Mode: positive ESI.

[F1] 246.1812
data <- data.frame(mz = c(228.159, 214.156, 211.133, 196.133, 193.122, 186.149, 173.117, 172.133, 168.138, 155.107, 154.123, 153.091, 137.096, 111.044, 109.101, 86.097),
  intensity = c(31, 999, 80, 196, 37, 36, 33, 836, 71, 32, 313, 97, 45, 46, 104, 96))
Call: Likely formula C11H23N3O3 ([M+H]+, ion C11H24N3O3+). tR 252 s.
Fragment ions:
  86.097: C5H12N+
  109.101: C8H13+
  111.044: C6H7O2+
  137.096: C9H13O+
  153.091: C9H13O2+ (C2H11N3O lost)
  154.123: C9H16NO+ (C2H8N2O2 lost)
  168.138: C10H18NO+ (CH6N2O2 lost)
  172.133: C9H18NO2+ (C2H6N2O lost)
  214.156: C10H20N3O2+ (CH4O lost)

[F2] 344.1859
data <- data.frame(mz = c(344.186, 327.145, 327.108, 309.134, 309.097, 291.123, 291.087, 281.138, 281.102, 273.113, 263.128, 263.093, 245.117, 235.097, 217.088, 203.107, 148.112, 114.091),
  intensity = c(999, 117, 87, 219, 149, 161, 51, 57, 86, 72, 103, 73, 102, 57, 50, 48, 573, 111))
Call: Best ion formula, uncertain: C20H26NO4+. tR 254 s.
Fragment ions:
  114.091: C6H12NO+
  148.112: C10H14N+
  203.107: C13H15O2+
  235.097: C13H15O4+
  245.117: C15H17O3+ (C5H9NO lost)
  263.128: C15H19O4+ (C5H7N lost)
  273.113: C16H17O4+ (C4H9N lost)
  344.186: precursor

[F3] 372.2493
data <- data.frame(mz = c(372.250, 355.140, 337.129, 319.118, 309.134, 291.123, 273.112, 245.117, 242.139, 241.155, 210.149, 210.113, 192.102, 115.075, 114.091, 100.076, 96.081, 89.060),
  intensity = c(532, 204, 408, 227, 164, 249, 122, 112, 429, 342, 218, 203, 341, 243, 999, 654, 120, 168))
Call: Likely formula C18H33N3O5 ([M+H]+, ion C18H34N3O5+). A better scan would help confirm this. tR 258 s.
Fragment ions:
  96.081: C6H10N+
  100.076: C5H10NO+
  114.091: C6H12NO+
  115.075: C6H11O2+
  192.102: C11H14NO2+
  210.113: C11H16NO3+
  210.149: C12H20NO2+
  241.155: C12H21N2O3+
  242.139: C12H20NO4+
  372.250: precursor

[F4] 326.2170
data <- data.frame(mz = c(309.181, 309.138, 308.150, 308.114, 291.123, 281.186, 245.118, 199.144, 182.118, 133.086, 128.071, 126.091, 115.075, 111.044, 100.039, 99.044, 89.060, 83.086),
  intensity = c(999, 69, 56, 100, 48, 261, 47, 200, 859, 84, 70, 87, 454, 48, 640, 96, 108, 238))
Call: Ion formula C14H32NO7+; adduct and structure open. tR 249 s.

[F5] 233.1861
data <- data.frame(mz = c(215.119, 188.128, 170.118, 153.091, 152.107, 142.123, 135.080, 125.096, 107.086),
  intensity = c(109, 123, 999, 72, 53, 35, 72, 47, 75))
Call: Likely formula C11H21NO3 ([M+NH4]+, ion C11H25N2O3+). tR 251 s.
Fragment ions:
  107.086: C8H11+
  125.096: C8H13O+
  152.107: C9H14NO+ (C2H11NO2 lost)
  170.118: C9H16NO2+ (C2H9NO lost)
  188.128: C9H18NO3+ (C2H7N lost)
Chance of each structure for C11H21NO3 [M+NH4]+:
  ethyl 9-amino-9-oxononanoate, CCOC(=O)CCCCCCCC(N)=O 0.11
  something else 0.89

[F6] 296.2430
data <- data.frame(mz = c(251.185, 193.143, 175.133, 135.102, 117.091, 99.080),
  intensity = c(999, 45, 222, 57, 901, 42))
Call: [M+NH4]+ of C14H30O5; best candidate, uncertain: CCOCC(C)OCC(C)OCC(C)OCC(C)O. Class: Organooxygen compounds. tR 279 s.
Fragment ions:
  99.080: C6H11O+
  117.091: C6H13O2+
  135.102: C6H15O3+
  193.143: C9H21O4+
  251.185: C12H27O5+ (C2H7N lost)
Chance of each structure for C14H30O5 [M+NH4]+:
  CCOCC(C)OCC(C)OCC(C)OCC(C)O 0.62
  2-[2-[2-(2-ethoxypropoxy)propoxy]propoxy]propan-1-ol, CCOC(C)COC(C)COC(C)COC(C)CO 0.06
  something else 0.32

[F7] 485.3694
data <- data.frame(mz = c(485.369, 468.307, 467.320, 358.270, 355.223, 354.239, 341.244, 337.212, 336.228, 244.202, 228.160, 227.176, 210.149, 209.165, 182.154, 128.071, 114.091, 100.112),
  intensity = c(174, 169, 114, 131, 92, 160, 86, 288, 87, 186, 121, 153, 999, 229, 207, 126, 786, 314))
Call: Likely formula C25H48N4O5 ([M+H]+, ion C25H49N4O5+). Class: Carboxylic acids and derivatives. A better scan would help confirm this. tR 273 s.
Fragment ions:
  100.112: C6H14N+
  114.091: C6H12NO+
  128.071: C6H10NO2+
  182.154: C11H20NO+
  209.165: C12H21N2O+
  210.149: C12H20NO2+
  227.176: C12H23N2O2+
  228.160: C12H22NO3+
  244.202: C12H26N3O2+
  341.244: C18H33N2O4+
  354.239: C18H32N3O4+
  355.223: C18H31N2O5+
  358.270: C18H36N3O4+
  485.369: precursor

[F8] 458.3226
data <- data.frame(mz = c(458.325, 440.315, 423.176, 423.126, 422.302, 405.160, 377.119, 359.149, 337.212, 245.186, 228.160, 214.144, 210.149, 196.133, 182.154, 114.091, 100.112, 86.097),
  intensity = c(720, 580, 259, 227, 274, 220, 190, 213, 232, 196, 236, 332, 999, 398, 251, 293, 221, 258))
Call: Mass differences fit 2 H2O to 422.302. Small ions: 114.091 C6H12NO+, 100.112 C6H14N+, 86.097 C5H12N+. tR 278 s.

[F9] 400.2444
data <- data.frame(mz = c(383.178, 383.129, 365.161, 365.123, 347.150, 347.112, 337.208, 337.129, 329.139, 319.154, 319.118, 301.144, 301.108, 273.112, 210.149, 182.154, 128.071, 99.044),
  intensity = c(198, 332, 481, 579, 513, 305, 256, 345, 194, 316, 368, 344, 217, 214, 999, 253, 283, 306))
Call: Ion formula C19H34N3O6+; adduct and structure open. A better scan would help confirm this. Some main peaks are unassigned, so the spectrum may be mixed. tR 278 s.

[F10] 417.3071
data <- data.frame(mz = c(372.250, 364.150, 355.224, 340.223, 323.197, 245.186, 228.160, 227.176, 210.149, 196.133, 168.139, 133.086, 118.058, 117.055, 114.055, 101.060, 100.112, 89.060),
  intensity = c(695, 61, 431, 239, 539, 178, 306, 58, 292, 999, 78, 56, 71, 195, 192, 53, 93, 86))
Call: Tentative formulas, best first: C20H41N4O5+ (78% of fragment height). Mass differences fit C2H7N to 372.250. Small ions: 168.139 C10H18NO+, 133.086 C6H13O3+, 117.055 C5H9O3+, 114.055 C5H8NO2+, 101.060 C5H9O2+, 100.112 C6H14N+, 89.060 C4H9O2+. tR 266 s.

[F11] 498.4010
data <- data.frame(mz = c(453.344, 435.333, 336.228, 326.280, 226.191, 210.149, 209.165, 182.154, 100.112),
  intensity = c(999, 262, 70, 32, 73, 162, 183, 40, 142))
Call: Mass differences fit C2H7N to 453.344. Small ions: 100.112 C6H14N+. tR 283 s.

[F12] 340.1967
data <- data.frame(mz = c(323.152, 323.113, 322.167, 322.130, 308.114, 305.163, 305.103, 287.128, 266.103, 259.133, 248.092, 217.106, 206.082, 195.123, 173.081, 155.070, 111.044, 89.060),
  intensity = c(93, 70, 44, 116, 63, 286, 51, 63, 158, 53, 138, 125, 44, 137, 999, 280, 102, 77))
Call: Likely formula C14H26O8 ([M+NH4]+, ion C14H30NO8+). A better scan would help confirm this. tR 262 s.
Fragment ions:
  89.060: C4H9O2+
  111.044: C6H7O2+
  155.070: C8H11O3+
  173.081: C8H13O4+
  195.123: C8H19O5+
Chance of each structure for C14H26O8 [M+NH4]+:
  bis[2-(2-hydroxyethoxy)ethyl] hexanedioate, O=C(CCCCC(=O)OCCOCCO)OCCOCCO 0.37
  something else 0.63

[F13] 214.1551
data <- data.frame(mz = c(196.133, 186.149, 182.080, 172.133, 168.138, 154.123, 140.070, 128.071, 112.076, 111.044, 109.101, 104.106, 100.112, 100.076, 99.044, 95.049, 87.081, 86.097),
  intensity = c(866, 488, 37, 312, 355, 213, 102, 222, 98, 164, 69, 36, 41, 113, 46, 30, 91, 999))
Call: Best ion formula, uncertain: C10H20N3O2+. tR 253 s.
Fragment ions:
  86.097: C5H12N+
  87.081: C5H11O+
  99.044: C5H7O2+
  100.076: C5H10NO+
  100.112: C6H14N+
  109.101: C8H13+
  111.044: C6H7O2+
  112.076: C6H10NO+
  128.071: C6H10NO2+ (C4H10N2 lost)
  140.070: C7H10NO2+ (C3H10N2 lost)
  154.123: C9H16NO+ (CH4N2O lost)
  172.133: C9H18NO2+ (CH2N2 lost)

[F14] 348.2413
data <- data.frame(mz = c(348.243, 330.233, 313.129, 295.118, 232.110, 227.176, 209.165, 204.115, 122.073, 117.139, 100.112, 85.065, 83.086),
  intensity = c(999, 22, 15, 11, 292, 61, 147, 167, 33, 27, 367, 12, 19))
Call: Best ion formula, uncertain: C17H35ClN3O2+. tR 273 s.
Fragment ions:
  83.086: C6H11+
  100.112: C6H14N+
  117.139: C6H17N2+
  122.073: C5H13ClN+
  204.115: C10H19ClNO+
  227.176: C12H23N2O2+
  232.110: C11H19ClNO2+
  348.243: precursor
Chance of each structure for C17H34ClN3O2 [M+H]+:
  NCCCCCCNC(=O)CCCCC(=O)NCCCCCCl (in silico) 0.17
  something else 0.83

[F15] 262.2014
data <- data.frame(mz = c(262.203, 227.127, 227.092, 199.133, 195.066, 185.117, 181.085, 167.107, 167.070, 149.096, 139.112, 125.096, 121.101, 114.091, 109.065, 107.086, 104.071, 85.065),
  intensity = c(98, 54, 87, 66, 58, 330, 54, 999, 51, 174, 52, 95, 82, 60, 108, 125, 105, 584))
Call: Likely formula C13H24O4 ([M+NH4]+, ion C13H28NO4+). tR 251 s.
Fragment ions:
  85.065: C5H9O+
  107.086: C8H11+
  109.065: C7H9O+
  121.101: C9H13+
  125.096: C8H13O+
  139.112: C9H15O+
  149.096: C10H13O+
  167.107: C10H15O2+ (C3H13NO2 lost)
  185.117: C10H17O3+ (C3H11NO lost)
  199.133: C11H19O3+ (C2H9NO lost)
  262.203: precursor

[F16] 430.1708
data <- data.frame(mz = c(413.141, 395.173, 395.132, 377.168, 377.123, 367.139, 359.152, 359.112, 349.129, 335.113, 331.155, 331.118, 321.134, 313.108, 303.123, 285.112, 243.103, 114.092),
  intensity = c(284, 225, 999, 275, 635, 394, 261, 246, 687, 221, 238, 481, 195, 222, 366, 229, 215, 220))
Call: Ion formula C19H28NO10+; adduct and structure open. tR 260 s.
Fragment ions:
  285.112: C17H17O4+
  303.123: C17H19O5+
  313.108: C18H17O5+
  321.134: C17H21O6+
  331.118: C18H19O6+ (CH9NO4 lost)
  335.113: C17H19O7+ (C2H9NO3 lost)
  349.129: C18H21O7+ (CH7NO3 lost)
  359.112: C19H19O7+ (H9NO3 lost)
  367.139: C18H23O8+ (CH5NO2 lost)
  377.123: C19H21O8+ (2 H2O + NH3 lost)
  377.168: C16H27NO9+•

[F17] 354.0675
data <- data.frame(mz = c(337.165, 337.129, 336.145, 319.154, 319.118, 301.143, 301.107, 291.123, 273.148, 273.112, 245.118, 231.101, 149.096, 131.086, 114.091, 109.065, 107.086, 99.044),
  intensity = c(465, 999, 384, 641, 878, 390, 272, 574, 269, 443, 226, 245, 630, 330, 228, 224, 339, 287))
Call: Small ions: 149.096 C10H13O+, 131.086 C10H11+, 114.091 C6H12NO+, 109.065 C7H9O+, 107.086 C8H11+, 99.044 C5H7O2+. tR 276 s.

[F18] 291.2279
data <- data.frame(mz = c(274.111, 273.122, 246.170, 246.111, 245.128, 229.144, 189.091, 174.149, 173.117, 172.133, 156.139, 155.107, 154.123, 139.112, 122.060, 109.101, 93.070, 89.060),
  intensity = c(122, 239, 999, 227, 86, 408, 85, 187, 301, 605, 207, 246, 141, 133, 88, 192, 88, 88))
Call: Likely formula C14H27NO4 ([M+NH4]+, ion C14H31N2O4+). tR 266 s.
Fragment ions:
  93.070: C7H9+
  109.101: C8H13+
  122.060: C7H8NO+
  139.112: C9H15O+
  154.123: C9H16NO+
  155.107: C9H15O2+
  156.139: C9H18NO+
  172.133: C9H18NO2+
  173.117: C9H17O3+
  174.149: C9H20NO2+
  246.170: C12H24NO4+ (C2H7N lost)

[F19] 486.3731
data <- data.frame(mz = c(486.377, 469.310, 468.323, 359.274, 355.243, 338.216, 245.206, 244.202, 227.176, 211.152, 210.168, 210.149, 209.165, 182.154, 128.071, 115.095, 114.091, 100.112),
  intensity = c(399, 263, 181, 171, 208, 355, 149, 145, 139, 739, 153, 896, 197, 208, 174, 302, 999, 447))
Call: Likely formula C25H48N4O5 ([M+H]+, ion C25H49N4O5+). The selected precursor is its M+1 isotope peak. tR 274 s.

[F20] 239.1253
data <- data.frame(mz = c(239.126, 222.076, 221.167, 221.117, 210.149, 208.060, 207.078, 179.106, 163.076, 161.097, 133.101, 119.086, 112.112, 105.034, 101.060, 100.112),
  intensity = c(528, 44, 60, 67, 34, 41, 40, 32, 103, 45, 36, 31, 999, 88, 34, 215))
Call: Best ion formula, uncertain: C11H20NaO4+. This ion alone may not settle the call. Some main peaks are unassigned, so the spectrum may be mixed. tR 263 s.

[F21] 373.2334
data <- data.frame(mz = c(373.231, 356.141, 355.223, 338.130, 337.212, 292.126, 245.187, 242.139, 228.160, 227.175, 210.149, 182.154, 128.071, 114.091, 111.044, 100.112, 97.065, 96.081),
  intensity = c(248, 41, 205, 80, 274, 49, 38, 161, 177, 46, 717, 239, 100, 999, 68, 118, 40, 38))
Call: Tentatively O=C(O)CCCCC(=O)NCCCCCCNC(=O)CCCCC(=O)O or a related isomer (C18H32N2O6, [M+H]+). Class: Carboxylic acids and derivatives. tR 277 s.
Fragment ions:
  97.065: C6H9O+
  100.112: C6H14N+
  111.044: C6H7O2+
  114.091: C6H12NO+
  128.071: C6H10NO2+
  182.154: C11H20NO+
  210.149: C12H20NO2+
  227.175: C12H23N2O2+
  228.160: C12H22NO3+
  242.139: C12H20NO4+
  337.212: C18H29N2O4+ (2 H2O lost)
  355.223: C18H31N2O5+ (H2O lost)
  373.231: precursor
Chance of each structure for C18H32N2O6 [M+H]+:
  O=C(O)CCCCC(=O)NCCCCCCNC(=O)CCCCC(=O)O 0.25
  something else 0.75

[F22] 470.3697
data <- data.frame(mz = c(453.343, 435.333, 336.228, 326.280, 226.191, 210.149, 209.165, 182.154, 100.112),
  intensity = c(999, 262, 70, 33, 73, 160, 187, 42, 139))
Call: [M+NH4]+ of C24H44N4O4; best candidate, uncertain: O=C1CCCCC(=O)NCCCCCCNC(=O)CCCCC(=O)NCCCCCCN1. Class: Lactams. tR 283 s.
Fragment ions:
  100.112: C6H14N+
  182.154: C11H20NO+
  209.165: C12H21N2O+
  210.149: C12H20NO2+
  226.191: C12H24N3O+
  435.333: C24H43N4O3+ (H2O + NH3 lost)
  453.343: C24H45N4O4+ (NH3 lost)
Chance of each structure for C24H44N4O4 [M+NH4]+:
  O=C1CCCCC(=O)NCCCCCCNC(=O)CCCCC(=O)NCCCCCCN1 0.68
  something else 0.32

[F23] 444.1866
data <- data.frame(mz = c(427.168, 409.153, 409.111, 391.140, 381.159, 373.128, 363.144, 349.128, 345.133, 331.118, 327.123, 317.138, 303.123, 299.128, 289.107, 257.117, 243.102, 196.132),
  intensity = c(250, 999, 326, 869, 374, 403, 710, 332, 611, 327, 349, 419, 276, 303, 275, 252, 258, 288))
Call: Ion formula C20H30NO10+; adduct and structure open. tR 264 s.
Fragment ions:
  196.132: C11H18NO2+
  243.102: C15H15O3+
  299.128: C18H19O4+
  303.123: C17H19O5+
  317.138: C18H21O5+
  327.123: C19H19O5+
  331.118: C18H19O6+
  345.133: C19H21O6+ (CH9NO4 lost)
  349.128: C18H21O7+ (C2H9NO3 lost)
  363.144: C19H23O7+ (CH7NO3 lost)
  373.128: C20H21O7+ (H9NO3 lost)
  391.140: C20H23O8+ (2 H2O + NH3 lost)

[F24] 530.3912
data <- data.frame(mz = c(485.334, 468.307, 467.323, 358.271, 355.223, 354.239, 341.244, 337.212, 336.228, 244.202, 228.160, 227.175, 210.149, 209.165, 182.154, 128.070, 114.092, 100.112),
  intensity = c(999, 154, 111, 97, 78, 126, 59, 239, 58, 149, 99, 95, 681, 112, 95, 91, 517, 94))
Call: Mass differences fit C2H7N to 485.334. Small ions: 128.070 C6H10NO2+, 114.092 C6H12NO+, 100.112 C6H14N+. tR 273 s.

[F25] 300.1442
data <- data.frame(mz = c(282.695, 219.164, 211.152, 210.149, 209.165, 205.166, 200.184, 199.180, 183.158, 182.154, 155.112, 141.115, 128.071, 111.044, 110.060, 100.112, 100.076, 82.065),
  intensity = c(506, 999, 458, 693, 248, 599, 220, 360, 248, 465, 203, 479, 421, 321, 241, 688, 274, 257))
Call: Ion formula C14H22NO6+; adduct and structure open. A better scan would help confirm this. tR 270 s.

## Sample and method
Source given for the study: environmental samples
Mass spectrometer: Q Exactive
Setting: coral reef
Material: reef water dissolved organic matter
Data set: Moorea2021 Diel PearlJam Recharge
